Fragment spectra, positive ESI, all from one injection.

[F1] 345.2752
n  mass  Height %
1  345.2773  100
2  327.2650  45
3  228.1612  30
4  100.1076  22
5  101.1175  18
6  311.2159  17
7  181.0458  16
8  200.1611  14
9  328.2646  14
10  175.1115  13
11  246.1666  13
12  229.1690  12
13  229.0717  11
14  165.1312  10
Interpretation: Ion formula probably C18H37N2O4+. RT 3.8 min.

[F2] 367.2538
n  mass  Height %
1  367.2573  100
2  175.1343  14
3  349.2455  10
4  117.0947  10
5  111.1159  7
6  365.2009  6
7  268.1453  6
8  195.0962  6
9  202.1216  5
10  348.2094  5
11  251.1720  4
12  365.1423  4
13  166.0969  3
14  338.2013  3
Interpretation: Ion formula probably C18H36N2NaO4+. Another ion of the same compound would help confirm this. RT 3.8 min.

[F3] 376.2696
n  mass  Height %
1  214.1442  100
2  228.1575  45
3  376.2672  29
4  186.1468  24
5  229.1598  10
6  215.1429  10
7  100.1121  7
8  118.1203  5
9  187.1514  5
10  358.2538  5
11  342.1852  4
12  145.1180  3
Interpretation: Candidate ion formulas, none certain: C19H38NO6+ (44% of fragment height). Under C19H38NO6+: assigned ions: 228.1575 C12H22NO3+, 214.1442 C11H20NO3+. RT 4.7 min.

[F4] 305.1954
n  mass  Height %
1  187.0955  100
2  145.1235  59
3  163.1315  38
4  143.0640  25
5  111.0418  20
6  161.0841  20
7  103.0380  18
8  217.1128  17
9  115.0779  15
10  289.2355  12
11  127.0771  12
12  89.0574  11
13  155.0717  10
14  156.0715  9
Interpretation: Ion formula C15H29O6+; adduct and structure open. A better scan would help confirm this. RT 5.0 min.

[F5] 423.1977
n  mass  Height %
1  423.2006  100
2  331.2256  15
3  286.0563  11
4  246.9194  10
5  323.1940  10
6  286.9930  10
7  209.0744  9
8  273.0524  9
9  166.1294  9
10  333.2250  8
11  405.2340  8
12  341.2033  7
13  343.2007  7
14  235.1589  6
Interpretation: Ion formula probably C20H32NaO8+. Another ion of the same compound would help confirm this. RT 5.1 min.

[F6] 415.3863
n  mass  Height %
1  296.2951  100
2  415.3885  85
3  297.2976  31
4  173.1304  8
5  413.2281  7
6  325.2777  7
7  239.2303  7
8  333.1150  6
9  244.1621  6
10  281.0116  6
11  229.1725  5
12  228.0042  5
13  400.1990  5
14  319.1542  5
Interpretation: Ion formula probably C24H51N2O3+. A better scan would help confirm this. Confidence 0.67. RT 5.6 min.
Assigned peaks: 296.2951: C19H38NO+ (C5H13NO2 lost); 415.3885: precursor
Chance of each structure for C24H51N2O3 [M]+: CCCCCCCCCCCCCCCC(=O)NCCC[N+](C)(C)CC(O)CO, p=43%; something else, p=57%

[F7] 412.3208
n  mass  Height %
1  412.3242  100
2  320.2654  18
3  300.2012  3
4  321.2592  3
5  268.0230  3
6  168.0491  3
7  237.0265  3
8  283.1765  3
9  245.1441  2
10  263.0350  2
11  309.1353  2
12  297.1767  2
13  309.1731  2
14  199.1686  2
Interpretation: Ion formula probably C27H42NO2+. RT 5.7 min.

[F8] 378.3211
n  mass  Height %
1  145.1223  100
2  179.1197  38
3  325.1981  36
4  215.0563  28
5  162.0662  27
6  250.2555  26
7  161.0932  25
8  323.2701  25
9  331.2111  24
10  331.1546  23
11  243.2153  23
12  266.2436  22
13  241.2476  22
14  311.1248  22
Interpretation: Ion formula probably C20H44NO5+. Much of the strong signal is not assigned to this ion. RT 5.7 min.

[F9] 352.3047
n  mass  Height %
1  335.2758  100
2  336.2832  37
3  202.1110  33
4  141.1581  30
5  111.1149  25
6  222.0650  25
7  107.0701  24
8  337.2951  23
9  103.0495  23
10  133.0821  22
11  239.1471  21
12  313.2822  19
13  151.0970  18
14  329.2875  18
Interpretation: Ion formula probably C18H42NO5+. Another ion of the same compound would help confirm this. Much of the strong signal is not assigned to this ion. RT 5.9 min.

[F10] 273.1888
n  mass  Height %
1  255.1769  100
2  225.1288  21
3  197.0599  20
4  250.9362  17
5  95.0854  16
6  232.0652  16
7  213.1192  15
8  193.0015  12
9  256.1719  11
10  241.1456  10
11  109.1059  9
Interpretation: Neutral losses: H2O to 255.1769. Candidate ion formulas, none certain: C15H29O2S+ (39% of fragment height). The first would be C15H28O2S as [M+H]+. Under C15H29O2S+: fragment formulas: 255.1769 C15H27OS+, 225.1288 C13H21OS+, 95.0854 C7H11+. RT 6.2 min.

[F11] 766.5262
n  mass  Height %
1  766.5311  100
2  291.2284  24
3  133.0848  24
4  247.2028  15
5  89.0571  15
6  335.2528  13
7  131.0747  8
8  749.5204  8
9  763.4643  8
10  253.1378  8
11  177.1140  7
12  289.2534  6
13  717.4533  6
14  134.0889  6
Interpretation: Ion formula probably C39H76NO13+. A better scan would help confirm this. RT 6.4 min.

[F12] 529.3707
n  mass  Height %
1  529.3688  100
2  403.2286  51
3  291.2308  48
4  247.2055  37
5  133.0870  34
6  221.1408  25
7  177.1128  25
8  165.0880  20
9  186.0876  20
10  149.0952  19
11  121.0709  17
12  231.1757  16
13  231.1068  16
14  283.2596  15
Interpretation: Ion formula probably C29H53O8+. A better scan would help confirm this. RT 6.4 min.

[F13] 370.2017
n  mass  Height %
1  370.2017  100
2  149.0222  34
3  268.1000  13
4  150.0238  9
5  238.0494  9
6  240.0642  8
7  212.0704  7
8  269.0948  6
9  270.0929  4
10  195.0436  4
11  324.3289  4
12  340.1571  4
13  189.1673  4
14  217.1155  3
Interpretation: Ion formula probably C22H28NO4+. RT 6.5 min.

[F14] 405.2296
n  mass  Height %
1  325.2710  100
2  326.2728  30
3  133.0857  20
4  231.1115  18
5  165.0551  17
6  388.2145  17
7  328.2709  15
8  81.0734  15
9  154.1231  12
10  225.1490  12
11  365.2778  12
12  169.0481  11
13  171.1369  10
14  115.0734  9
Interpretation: Ion formula probably C18H38NaO6S+. A better scan would help confirm this. RT 6.7 min.

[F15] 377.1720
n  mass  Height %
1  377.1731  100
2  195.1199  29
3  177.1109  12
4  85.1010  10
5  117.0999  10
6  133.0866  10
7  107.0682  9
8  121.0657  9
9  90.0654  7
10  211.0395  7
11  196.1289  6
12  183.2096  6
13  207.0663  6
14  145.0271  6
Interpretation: By mass alone: 121.0657 C8H9O+, 85.1010 C6H13+. RT 6.9 min.

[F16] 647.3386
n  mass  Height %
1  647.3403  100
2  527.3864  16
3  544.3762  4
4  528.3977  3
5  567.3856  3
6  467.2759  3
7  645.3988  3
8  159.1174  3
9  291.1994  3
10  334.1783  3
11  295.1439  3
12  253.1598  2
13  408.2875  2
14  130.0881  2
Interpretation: Neutral losses: C6H12O6 to 467.2759. By mass alone: 159.1174 C12H15+. RT 7.0 min.

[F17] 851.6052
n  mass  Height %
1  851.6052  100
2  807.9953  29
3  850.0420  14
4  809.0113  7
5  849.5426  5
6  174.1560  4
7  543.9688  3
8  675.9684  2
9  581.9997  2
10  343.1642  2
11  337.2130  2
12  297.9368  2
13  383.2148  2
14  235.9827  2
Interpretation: Ion formula C43H88NaO14+; adduct and structure open. Another ion of the same compound would help confirm this. RT 7.4 min.

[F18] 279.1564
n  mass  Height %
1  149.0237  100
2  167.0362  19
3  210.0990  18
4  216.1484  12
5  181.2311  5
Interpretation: Ion formula probably C14H24NaO4+. RT 8.3 min.

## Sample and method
Source: Homo sapiens
Acquired on: maXis
Preparation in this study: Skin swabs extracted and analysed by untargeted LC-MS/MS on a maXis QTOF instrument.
Clinical group: psoriasis
Material: skin swab
Dataset: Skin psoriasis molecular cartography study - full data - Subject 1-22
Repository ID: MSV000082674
